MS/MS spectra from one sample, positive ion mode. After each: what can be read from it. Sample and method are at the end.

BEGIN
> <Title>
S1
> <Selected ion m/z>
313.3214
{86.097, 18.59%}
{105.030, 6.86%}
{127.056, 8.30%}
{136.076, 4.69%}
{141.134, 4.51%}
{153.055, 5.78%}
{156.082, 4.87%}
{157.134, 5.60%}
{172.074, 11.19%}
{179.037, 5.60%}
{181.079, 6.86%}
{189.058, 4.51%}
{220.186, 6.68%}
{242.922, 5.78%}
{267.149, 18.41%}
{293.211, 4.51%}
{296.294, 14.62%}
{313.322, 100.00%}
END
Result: Precursor loses NH3 to 296.294. Low-mass fragments fit 157.134 C8H17N2O+, 86.097 C5H12N+. Eluted at 3.9 min.

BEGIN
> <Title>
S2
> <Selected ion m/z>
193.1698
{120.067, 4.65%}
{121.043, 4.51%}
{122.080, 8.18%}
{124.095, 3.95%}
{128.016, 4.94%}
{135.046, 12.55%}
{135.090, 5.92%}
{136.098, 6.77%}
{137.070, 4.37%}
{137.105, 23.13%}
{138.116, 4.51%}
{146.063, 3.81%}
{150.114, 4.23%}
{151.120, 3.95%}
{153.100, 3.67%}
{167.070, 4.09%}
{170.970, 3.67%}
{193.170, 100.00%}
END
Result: Ion C12H21N2+, likely [M+H]+ of C12H20N2; structure open. Eluted at 4.1 min.

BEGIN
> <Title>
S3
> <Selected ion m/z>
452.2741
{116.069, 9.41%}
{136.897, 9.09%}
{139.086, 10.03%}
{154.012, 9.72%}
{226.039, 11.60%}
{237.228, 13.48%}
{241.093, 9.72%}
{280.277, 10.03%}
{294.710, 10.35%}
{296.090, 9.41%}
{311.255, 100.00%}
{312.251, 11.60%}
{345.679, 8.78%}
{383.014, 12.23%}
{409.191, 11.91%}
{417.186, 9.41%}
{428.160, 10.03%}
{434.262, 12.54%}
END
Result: A weak lead: LPE 16:1, C21H42NO7P, [M+H]+. A better scan would help confirm this. Confidence 0.67. Eluted at 4.3 min.
Peak assignments: m/z 116.069 C5H10NO2+; m/z 154.012 C6H4NO4+; m/z 296.090 C10H19NO7P+; m/z 311.255 C19H35O3+; m/z 312.251 C18H34NO3+; m/z 434.262 C21H41NO6P+ loss of H2O

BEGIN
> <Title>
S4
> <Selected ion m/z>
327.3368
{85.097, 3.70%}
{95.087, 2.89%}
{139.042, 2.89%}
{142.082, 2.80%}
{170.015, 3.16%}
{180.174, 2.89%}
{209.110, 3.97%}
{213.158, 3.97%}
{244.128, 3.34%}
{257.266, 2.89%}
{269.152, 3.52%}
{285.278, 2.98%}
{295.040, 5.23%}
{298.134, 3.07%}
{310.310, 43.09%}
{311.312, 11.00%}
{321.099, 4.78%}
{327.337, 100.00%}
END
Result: Ion C20H43N2O+, likely [M+H]+ of C20H42N2O; structure open. Confidence 0.75. Eluted at 4.3 min.
Peak assignments: m/z 310.310 C20H40NO+ loss of NH3; m/z 327.337 precursor
Structure candidates for C20H42N2O [M+H]+, most likely first: N-(2-aminoethyl)octadecanamide, CCCCCCCCCCCCCCCCCC(=O)NCCN 0.15; 4-amino-N-hexadecylbutanamide, CCCCCCCCCCCCCCCCNC(=O)CCCN 0.05; not listed 0.80

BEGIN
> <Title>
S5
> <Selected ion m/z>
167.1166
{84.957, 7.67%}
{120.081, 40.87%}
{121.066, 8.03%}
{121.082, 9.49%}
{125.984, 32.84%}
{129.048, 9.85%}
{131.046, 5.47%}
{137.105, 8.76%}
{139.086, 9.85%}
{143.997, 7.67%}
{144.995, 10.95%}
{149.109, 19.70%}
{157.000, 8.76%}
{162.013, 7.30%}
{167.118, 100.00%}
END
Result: Precursor loses CH2O to 137.105. Low-mass fragments fit 120.081 C8H10N+. Eluted at 6.0 min.

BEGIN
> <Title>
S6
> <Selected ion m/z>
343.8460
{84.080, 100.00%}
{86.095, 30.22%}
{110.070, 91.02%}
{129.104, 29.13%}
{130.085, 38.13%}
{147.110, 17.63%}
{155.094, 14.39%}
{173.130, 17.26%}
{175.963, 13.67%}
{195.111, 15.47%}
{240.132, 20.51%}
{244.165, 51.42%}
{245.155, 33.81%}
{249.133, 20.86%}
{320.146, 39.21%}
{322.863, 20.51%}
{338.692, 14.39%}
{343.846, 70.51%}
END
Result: Low-mass fragments fit 86.095 C5H12N+, 84.080 C5H10N+. Eluted at 7.3 min.

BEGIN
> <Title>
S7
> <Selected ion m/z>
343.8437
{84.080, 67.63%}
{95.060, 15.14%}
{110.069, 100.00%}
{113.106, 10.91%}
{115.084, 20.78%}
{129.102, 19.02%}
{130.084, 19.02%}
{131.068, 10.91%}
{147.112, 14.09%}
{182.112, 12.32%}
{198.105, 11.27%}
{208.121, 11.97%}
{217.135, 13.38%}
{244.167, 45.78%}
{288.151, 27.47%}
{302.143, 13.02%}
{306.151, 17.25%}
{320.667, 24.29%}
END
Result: Low-mass fragments fit 113.106 C6H13N2+, 95.060 C5H7N2+, 84.080 C5H10N+. Eluted at 8.4 min.

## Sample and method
Species: Hafnia alvei
Mass spectrometer: maXis 4G
Preparation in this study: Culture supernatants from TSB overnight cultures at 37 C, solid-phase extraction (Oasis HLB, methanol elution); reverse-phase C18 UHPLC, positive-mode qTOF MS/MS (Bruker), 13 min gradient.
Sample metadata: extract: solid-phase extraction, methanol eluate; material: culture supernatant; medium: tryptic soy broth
Project: AMG Bloom Attack
